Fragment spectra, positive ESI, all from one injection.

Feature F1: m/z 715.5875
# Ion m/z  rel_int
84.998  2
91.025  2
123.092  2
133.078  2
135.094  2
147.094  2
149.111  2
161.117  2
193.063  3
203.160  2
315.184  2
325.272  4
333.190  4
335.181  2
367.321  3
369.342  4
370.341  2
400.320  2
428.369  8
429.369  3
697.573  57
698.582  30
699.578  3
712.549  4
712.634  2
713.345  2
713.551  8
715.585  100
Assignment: Ion formula probably C45H79O6+. This scan alone may not settle the call. It comes off at 691 s.

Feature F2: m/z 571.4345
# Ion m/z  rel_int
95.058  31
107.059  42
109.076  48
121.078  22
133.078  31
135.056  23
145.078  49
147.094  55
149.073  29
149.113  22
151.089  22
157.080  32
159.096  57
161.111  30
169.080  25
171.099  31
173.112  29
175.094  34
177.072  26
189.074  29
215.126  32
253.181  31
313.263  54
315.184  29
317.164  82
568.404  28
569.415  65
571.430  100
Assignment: Fragments with one fitting formula: 109.076 C6H9N2+. It comes off at 585 s.

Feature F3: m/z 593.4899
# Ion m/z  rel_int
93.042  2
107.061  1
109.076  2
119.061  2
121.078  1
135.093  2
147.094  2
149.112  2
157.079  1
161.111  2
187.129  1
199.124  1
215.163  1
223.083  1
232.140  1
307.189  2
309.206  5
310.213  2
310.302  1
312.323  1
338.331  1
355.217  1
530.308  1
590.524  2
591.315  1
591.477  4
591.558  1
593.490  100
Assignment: Fragments with one fitting formula: 109.076 C6H9N2+, 107.061 C6H7N2+. It comes off at 728 s.

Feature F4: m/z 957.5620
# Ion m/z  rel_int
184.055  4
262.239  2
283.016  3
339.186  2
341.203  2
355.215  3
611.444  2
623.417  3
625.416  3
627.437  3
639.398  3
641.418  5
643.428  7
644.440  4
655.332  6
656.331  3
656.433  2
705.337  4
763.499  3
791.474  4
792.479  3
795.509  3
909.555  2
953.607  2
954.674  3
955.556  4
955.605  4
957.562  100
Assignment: Precursor loses CH4S to 909.555, C6H10O5 to 795.509. It comes off at 506 s.

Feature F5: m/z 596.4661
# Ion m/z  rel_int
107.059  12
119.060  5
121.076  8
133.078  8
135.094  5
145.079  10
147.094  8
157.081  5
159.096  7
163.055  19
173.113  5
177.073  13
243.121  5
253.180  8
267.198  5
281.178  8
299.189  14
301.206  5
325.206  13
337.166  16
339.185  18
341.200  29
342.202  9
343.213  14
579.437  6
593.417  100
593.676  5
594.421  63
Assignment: Fragments with one fitting formula: 163.055 C13H7+. It comes off at 583 s.

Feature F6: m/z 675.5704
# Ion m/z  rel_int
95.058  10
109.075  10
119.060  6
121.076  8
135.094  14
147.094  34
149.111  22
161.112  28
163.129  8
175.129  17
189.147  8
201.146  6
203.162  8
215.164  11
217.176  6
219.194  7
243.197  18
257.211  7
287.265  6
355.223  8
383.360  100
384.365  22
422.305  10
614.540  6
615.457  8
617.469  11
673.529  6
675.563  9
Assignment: Fragments with one fitting formula: 119.060 C7H7N2+, 109.075 C6H9N2+. It comes off at 720 s.

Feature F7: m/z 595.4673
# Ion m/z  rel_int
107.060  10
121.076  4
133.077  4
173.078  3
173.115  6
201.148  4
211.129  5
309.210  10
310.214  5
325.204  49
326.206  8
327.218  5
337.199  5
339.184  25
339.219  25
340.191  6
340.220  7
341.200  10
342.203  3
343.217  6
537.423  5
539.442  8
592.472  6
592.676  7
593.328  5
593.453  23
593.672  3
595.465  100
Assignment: Fragments with one fitting formula: 107.060 C6H7N2+. It comes off at 624 s.

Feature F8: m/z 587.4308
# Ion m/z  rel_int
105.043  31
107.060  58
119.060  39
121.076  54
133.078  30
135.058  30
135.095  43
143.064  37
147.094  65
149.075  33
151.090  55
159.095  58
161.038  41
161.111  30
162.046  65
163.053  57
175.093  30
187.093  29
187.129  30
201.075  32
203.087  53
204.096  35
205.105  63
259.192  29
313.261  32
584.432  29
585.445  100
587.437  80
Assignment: Fragments with one fitting formula: 119.060 C7H7N2+. It comes off at 580 s.

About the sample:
Source: Sarcophyton glaucum
Mass spectrometer: maXis
Sample metadata: latitude and longitude as deposited: 7.21 N, 134.38 E; material: soft coral tissue, dried; method: C18 reverse phase, ESI positive, maXis; extract: dichloromethane-methanol (1:1); genotype: clade D
Dataset: Sarcophyton coral samples from Palau
